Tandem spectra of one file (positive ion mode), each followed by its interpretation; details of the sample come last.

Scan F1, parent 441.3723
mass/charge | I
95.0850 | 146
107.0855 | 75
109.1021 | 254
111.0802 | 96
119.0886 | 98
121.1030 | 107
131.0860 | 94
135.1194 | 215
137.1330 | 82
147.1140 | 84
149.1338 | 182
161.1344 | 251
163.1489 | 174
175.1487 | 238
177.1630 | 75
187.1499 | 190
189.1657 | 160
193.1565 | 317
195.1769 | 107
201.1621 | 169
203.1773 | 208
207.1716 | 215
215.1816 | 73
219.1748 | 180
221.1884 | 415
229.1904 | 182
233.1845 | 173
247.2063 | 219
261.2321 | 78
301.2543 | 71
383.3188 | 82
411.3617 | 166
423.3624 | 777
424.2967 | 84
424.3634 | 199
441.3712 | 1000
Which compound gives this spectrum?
Composition C30H49O2+; not identified further. A better scan would help confirm this. tR 6.5 min.

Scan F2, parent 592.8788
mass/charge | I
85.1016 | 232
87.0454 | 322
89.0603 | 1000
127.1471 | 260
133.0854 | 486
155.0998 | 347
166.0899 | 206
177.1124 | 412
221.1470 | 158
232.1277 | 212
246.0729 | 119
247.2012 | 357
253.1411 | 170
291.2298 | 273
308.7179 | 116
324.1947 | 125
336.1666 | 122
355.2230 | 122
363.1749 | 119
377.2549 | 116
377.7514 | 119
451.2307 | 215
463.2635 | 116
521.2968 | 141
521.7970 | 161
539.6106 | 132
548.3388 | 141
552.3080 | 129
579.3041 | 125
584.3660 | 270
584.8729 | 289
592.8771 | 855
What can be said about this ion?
Fragments with one fitting formula: 127.1471 C9H19+, 89.0603 C4H9O2+, 85.1016 C6H13+. Possible markers: 89.0603 (polyethylene glycol unit). tR 6.2 min.

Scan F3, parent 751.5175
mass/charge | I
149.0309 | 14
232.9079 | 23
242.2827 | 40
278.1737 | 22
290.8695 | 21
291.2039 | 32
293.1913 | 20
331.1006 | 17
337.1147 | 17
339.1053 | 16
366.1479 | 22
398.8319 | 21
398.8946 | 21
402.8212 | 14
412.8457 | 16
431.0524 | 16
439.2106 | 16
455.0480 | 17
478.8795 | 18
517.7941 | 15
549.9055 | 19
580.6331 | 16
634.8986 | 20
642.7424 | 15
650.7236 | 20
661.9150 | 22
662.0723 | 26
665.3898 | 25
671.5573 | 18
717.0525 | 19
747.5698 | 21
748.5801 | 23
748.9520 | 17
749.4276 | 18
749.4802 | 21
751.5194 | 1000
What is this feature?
Composition C37H76NaO13+; not identified further. Another ion of the same compound would help confirm this. tR 6.5 min.

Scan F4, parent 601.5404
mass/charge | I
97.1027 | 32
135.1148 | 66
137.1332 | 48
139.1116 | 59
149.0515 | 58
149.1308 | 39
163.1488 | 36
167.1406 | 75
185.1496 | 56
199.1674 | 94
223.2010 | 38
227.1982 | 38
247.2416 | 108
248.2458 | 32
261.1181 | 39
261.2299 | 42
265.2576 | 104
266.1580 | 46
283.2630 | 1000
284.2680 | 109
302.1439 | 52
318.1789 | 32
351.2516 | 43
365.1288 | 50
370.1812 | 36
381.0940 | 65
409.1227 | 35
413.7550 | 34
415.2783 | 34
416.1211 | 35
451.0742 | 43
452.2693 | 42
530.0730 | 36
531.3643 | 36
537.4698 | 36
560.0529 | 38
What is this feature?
Tentative composition C36H73O6+. tR 6.4 min.
Fragment ions: 137.1332 C10H17+ | 139.1116 C9H15O+ | 247.2416 C18H31+ | 283.2630 C18H35O2+

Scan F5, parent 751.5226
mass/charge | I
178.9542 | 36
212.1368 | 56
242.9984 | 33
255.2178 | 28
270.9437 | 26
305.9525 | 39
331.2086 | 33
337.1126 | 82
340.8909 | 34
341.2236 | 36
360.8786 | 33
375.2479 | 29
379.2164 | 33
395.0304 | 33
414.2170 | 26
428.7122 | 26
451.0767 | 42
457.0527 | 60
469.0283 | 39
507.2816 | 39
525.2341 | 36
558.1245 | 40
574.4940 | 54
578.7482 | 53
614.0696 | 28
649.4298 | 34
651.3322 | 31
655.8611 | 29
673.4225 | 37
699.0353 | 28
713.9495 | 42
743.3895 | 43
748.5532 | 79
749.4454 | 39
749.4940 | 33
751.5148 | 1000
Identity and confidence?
Tentative composition C37H76NaO13+. Another ion of the same compound would help confirm this. tR 6.4 min.

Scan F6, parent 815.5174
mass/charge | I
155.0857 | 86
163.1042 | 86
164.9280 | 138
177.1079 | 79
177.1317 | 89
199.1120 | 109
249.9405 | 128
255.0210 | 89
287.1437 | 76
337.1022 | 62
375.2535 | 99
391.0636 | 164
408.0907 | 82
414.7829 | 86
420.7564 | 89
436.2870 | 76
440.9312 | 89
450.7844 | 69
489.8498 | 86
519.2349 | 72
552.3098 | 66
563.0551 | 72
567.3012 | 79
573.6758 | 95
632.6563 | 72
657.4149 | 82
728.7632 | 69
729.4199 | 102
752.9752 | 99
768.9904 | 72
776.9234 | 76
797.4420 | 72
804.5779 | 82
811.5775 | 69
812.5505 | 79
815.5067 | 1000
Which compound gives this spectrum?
Tentative composition C41H76NaO14+. Another ion of the same compound would help confirm this. tR 6.3 min.

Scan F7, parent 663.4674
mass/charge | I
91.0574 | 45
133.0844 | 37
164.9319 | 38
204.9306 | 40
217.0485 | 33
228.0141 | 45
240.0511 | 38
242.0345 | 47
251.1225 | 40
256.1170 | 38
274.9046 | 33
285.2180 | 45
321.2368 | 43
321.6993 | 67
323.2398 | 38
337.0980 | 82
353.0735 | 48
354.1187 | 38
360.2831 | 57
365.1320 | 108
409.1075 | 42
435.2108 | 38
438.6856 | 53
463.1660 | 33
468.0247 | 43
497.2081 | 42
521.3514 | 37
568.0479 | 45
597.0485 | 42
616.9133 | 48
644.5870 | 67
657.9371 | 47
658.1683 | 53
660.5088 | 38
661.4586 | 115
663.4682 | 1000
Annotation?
Tentative composition C33H68NaO11+. Another ion of the same compound would help confirm this. tR 6.4 min.

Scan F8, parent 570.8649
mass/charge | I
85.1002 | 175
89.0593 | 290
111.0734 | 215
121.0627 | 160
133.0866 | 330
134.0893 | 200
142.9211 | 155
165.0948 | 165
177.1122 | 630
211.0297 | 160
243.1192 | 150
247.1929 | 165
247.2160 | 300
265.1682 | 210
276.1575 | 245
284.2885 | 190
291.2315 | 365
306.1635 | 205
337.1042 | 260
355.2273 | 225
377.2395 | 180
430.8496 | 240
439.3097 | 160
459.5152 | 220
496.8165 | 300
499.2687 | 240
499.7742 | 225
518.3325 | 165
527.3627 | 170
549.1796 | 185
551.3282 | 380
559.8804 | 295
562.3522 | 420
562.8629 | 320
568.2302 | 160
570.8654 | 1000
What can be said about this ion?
Fragments with one fitting formula: 133.0866 C6H13O3+, 89.0593 C4H9O2+, 85.1002 C6H13+. Possible markers: 133.0866 (polyethylene glycol unit), 89.0593 (polyethylene glycol unit). tR 6.2 min.

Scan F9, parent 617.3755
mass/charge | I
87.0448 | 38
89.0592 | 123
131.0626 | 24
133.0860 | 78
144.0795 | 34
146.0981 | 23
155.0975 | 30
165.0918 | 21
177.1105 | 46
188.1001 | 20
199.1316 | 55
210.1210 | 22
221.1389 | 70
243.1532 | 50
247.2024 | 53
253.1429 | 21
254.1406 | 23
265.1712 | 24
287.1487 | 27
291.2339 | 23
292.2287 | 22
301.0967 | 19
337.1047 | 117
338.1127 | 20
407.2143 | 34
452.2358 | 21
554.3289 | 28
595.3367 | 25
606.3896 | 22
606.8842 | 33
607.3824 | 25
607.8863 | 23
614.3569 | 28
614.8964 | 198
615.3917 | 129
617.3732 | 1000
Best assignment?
Fragments with one fitting formula: 133.0860 C6H13O3+, 89.0592 C4H9O2+, 87.0448 C4H7O2+. Possible markers: 133.0860 (polyethylene glycol unit), 89.0592 (polyethylene glycol unit). tR 6.2 min.

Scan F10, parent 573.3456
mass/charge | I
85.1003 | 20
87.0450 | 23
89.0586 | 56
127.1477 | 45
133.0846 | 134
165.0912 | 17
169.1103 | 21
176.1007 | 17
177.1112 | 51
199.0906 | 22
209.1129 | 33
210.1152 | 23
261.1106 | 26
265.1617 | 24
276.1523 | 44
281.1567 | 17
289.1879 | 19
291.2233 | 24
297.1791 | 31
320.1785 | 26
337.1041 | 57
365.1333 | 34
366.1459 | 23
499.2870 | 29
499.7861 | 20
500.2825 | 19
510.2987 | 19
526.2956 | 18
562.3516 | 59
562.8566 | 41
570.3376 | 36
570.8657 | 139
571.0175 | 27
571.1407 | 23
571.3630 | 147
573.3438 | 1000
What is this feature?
Fragments with one fitting formula: 127.1477 C9H19+, 85.1003 C6H13+. tR 6.2 min.

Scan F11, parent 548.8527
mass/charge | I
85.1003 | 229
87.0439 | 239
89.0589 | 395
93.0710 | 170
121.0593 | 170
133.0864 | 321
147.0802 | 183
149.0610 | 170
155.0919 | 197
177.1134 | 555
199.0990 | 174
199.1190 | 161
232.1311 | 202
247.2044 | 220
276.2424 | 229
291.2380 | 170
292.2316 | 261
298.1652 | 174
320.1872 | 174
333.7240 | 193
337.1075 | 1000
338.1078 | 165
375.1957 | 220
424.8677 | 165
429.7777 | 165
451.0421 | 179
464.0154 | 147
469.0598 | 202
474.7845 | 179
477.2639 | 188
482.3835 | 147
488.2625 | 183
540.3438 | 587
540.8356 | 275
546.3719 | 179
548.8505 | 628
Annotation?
Fragments with one fitting formula: 155.0919 C6H11N4O+, 133.0864 C6H13O3+, 89.0589 C4H9O2+, 87.0439 C4H7O2+, 85.1003 C6H13+. Possible markers: 133.0864 (polyethylene glycol unit), 89.0589 (polyethylene glycol unit). tR 6.2 min.

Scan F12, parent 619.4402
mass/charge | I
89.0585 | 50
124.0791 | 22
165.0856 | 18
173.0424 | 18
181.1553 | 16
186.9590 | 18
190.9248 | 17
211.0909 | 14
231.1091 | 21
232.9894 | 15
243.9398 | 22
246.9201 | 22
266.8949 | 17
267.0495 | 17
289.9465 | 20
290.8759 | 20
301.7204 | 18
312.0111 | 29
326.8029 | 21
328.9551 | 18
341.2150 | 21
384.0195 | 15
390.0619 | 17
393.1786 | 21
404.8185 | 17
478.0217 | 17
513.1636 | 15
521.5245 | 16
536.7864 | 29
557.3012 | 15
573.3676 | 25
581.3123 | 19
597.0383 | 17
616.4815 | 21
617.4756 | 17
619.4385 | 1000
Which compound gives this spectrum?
Tentative composition C31H64NaO10+. Another ion of the same compound would help confirm this. tR 6.4 min.

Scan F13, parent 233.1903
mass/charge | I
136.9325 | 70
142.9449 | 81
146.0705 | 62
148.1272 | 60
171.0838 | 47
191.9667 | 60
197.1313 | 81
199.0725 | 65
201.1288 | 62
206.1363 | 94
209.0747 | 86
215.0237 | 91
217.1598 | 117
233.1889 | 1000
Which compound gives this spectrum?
Tentative composition C16H25O+. A better scan would help confirm this. tR 6.3 min.

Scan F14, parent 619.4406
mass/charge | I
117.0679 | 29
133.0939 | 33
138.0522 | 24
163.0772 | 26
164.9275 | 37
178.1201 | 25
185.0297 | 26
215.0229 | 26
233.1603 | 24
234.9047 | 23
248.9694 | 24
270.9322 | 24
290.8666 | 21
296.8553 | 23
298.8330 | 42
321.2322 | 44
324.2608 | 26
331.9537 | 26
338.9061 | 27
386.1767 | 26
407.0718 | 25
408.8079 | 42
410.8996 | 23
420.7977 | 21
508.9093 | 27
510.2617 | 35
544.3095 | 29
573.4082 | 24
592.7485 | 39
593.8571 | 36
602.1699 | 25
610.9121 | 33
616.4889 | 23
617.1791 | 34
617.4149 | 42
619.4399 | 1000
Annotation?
Tentative composition C31H64NaO10+. Another ion of the same compound would help confirm this. tR 6.4 min.

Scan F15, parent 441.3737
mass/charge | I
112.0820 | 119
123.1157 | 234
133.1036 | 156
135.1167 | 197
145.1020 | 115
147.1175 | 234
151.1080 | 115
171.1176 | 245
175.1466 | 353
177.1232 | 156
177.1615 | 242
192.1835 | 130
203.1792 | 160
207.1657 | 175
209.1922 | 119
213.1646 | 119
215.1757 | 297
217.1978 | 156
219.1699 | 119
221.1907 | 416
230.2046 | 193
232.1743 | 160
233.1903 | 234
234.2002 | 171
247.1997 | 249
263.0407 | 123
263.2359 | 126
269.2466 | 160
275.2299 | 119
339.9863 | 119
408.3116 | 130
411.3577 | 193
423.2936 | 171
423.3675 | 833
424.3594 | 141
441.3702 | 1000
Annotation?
Composition C30H49O2+; not identified further. tR 6.5 min.

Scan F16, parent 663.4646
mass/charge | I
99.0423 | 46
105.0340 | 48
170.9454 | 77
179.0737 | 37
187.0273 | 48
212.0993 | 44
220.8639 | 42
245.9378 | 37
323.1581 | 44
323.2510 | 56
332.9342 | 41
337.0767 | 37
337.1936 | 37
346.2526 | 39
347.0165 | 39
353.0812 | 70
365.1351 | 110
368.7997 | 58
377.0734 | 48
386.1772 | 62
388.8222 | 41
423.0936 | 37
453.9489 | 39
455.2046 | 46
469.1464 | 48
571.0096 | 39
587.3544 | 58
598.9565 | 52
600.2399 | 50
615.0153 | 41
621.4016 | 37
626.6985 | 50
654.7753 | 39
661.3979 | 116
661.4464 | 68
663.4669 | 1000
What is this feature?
Tentative composition C33H68NaO11+. Another ion of the same compound would help confirm this. tR 6.4 min.

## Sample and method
Source: Homo sapiens
Instrument: maXis
Material: feces
Dataset: Danone fermentation study
